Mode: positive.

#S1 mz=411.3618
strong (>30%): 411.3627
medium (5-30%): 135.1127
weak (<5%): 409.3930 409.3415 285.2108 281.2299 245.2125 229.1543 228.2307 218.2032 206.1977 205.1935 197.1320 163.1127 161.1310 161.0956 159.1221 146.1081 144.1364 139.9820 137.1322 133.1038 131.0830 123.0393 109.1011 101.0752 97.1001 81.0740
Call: Composition C29H47O+; not identified further. This ion alone may not settle the call. Eluted at 13.6 min.

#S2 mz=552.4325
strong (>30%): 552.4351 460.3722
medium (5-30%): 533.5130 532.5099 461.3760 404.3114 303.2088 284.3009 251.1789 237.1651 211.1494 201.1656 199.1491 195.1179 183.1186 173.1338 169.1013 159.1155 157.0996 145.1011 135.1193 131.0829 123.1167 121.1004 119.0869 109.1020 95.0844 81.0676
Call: By mass alone: 169.1013 C13H13+, 159.1155 C12H15+, 145.1011 C11H13+, 123.1167 C9H15+, 121.1004 C9H13+, 95.0844 C7H11+. No formula scored well. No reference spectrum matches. Eluted at 13.7 min.

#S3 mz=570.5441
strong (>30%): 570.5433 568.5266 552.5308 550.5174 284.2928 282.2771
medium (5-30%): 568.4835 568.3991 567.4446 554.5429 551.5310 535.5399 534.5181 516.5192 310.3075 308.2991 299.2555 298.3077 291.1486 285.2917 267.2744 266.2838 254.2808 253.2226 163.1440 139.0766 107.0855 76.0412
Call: Best ion formula, uncertain: C35H72NO4+. Eluted at 13.7 min.

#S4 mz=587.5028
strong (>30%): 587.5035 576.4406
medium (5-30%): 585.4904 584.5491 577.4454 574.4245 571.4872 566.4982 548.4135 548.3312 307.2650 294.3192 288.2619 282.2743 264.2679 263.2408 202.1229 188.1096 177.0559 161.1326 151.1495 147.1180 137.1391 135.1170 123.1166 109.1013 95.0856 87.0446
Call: By mass alone: 161.1326 C12H17+, 135.1170 C10H15+, 123.1166 C9H15+, 109.1013 C8H13+, 95.0856 C7H11+. No formula scored well. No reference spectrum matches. Eluted at 13.7 min.

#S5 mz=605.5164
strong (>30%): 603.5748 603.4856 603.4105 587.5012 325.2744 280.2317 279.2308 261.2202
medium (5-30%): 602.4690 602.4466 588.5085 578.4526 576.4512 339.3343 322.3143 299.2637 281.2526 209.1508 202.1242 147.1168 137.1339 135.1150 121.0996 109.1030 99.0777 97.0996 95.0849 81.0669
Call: By mass alone: 147.1168 C11H15+, 95.0849 C7H11+. No formula scored well. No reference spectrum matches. Eluted at 13.7 min.

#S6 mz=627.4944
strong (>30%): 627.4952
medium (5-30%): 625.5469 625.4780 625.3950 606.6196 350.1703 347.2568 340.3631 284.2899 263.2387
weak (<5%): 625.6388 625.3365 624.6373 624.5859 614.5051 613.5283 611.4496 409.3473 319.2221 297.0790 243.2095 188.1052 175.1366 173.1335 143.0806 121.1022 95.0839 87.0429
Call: By mass alone: 143.0806 C6H11N2O2+, 87.0429 C4H7O2+. No formula scored well. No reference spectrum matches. Eluted at 13.7 min.

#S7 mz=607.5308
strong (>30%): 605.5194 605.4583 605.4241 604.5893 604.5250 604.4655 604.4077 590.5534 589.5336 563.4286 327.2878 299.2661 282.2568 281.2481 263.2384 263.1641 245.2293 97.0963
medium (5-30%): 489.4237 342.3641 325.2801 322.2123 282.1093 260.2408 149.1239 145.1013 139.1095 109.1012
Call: By mass alone: 145.1013 C11H13+, 109.1012 C8H13+. No formula scored well. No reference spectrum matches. Eluted at 13.8 min.

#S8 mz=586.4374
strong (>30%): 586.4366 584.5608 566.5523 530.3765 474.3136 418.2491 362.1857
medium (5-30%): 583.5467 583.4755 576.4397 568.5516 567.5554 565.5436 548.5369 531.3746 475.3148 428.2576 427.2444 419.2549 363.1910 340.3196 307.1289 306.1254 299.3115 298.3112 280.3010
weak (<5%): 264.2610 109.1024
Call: Best ion formula, uncertain: C36H61NO3P+. This scan alone may not settle the call. Eluted at 13.8 min.

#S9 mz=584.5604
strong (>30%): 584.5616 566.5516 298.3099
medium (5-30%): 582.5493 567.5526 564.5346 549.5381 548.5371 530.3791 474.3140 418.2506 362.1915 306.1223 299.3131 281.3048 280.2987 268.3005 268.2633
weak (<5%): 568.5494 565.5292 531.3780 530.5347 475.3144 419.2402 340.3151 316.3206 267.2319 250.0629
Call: Composition C36H74NO4+; not identified further. This scan alone may not settle the call. Eluted at 13.8 min.

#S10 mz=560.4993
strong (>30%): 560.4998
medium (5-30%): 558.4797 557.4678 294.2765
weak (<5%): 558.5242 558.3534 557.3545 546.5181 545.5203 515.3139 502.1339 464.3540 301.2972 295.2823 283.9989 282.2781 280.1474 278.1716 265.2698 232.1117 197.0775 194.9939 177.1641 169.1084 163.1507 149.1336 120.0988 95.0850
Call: Composition C34H67NNaO3+; not identified further. This ion alone may not settle the call. Eluted at 13.9 min.

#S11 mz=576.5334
strong (>30%): 559.5253 558.5242 [C37H68NO2+] 274.2519 [C19H32N+] 257.2259 [C19H29+]
medium (5-30%): 576.5321 [precursor] 574.5214 573.5201 560.5310 558.4436 540.5173 380.3549 293.2651 292.2630 [C19H34NO+] 284.2947 [C18H38NO+] 275.2414 258.2291 231.2124 179.1790 [C13H23+] 173.1323 [C13H17+] 159.1164 [C12H15+] 145.1021 133.1015 [C10H13+] 131.0864 117.0684 109.1010 [C8H13+] 107.0886 95.0860 [C7H11+] 81.0687 [C6H9+]
Call: Likely formula C37H69NO3 ([M+H]+, ion C37H70NO3+). Eluted at 14.0 min.

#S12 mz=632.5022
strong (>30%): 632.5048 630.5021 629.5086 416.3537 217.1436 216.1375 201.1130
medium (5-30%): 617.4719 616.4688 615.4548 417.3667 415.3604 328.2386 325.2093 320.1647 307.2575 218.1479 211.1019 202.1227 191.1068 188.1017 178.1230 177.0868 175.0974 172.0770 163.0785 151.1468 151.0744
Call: By mass alone: 151.1468 C11H19+. No formula scored well. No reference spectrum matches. Eluted at 14.1 min.

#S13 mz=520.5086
strong (>30%): 280.2631 [C18H34NO+]
medium (5-30%): 520.5060 [precursor] 281.2665
Call: Best ion formula, uncertain: C34H66NO2+. This ion alone may not settle the call. Eluted at 14.3 min.

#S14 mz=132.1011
strong (>30%): 132.1004 [precursor] 86.0963 [C5H12N+]
medium (5-30%): 121.0245 112.0159 111.0195 97.0076 86.0467
Call: Likely formula C6H13NO2 ([M+H]+, ion C6H14NO2+). This scan alone may not settle the call. Eluted at 14.3 min.
Chance of each structure for C6H13NO2 [M+H]+: Leucine, CC(C)CC(N)C(=O)O, p=0.38; Isoleucine, CCC(C)C(N)C(=O)O, p=0.08; other, p=0.54

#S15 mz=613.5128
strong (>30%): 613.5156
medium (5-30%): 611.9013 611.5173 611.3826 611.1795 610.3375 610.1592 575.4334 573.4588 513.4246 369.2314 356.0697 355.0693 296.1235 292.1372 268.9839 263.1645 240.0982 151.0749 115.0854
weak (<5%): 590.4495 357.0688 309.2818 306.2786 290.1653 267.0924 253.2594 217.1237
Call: By mass alone: 115.0854 C5H11N2O+. No formula scored well. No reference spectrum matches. Eluted at 14.4 min.

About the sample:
Source: Mus musculus
MS platform: Bruker impact HD (Q-TOF)
Preparation in this study: Tissue and biofluid extracts analysed by LC-MS/MS on a Bruker impact HD Q-TOF.
Sample metadata: time: embryonic day 17.5
Title: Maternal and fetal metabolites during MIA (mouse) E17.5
Tags: Microbiome, pregnancy, fetomaternal
Repository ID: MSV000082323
